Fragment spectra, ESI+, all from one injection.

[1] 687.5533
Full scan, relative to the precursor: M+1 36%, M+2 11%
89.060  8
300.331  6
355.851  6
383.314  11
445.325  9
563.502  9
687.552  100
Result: Tentative composition C41H76NaO6+. RT = 1109 s Collision energy 30.

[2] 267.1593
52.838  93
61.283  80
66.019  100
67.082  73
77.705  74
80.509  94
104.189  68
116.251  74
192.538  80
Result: Tentative composition C15H23O4+. A better scan would help confirm this. Some main peaks are unassigned, so the spectrum may be mixed. The spectrum may be mixed. RT = 1109 s Collision energy 30.

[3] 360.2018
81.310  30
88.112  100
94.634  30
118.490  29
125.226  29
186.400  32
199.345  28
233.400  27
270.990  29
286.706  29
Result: Tentative composition C17H30NO7+. Another ion of the same compound would help confirm this. Some main peaks are unassigned, so the spectrum may be mixed. The spectrum may be mixed. RT = 1109 s Collision energy 30.

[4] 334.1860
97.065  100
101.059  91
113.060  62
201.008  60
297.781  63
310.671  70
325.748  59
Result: Tentative composition C15H28NO7+. A better scan would help confirm this. The spectrum may be mixed. RT = 1109 s Collision energy 30.

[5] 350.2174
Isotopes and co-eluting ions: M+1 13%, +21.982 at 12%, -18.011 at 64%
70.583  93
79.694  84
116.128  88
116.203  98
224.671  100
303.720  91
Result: The ion is C16H32NO7+. A better scan would help confirm this. Some main peaks are unassigned, so the spectrum may be mixed. RT = 1109 s Collision energy 30.

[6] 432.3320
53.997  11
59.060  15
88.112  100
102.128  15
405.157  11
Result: Tentative composition C23H46NO6+. The spectrum may be mixed. RT = 1109 s Collision energy 30.

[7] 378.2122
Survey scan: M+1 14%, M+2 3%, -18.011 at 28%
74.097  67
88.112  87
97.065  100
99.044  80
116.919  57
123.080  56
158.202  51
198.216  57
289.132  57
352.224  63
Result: The ion is C17H32NO8+. A better scan would help confirm this. RT = 1109 s Collision energy 30.

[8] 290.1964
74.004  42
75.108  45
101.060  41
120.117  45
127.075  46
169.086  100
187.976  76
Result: Tentative composition C14H28NO5+. The call may need more than this one scan. Some main peaks are unassigned, so the spectrum may be mixed. The spectrum may be mixed. RT = 1108 s Collision energy 30.

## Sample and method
Acquired on: Thermo Orbitrap ID-X Tribrid
This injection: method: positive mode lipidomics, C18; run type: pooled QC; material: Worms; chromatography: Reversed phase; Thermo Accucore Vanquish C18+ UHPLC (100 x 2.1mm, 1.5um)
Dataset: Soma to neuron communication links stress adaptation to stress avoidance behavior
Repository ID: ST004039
